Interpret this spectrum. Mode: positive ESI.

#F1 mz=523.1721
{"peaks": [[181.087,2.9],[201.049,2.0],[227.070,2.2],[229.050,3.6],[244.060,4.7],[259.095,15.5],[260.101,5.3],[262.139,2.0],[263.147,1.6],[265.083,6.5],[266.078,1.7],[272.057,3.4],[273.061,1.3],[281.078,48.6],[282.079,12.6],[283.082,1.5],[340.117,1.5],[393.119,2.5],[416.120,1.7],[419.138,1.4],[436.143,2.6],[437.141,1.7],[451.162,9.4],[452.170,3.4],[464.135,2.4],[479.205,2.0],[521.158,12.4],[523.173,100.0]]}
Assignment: Likely formula C30H28O7 ([M+Na]+, ion C30H28NaO7+). A better scan would help confirm this. Confidence 0.77. Retention time: 5.9 min.
Peak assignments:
  259.095 C15H15O4+
  260.101 C13H17NaO4+•
  281.078 C15H14NaO4+
  523.173 C30H28NaO7+ (precursor)

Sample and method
Species: Citrus sinensis
MS platform: maXis 4G
Preparation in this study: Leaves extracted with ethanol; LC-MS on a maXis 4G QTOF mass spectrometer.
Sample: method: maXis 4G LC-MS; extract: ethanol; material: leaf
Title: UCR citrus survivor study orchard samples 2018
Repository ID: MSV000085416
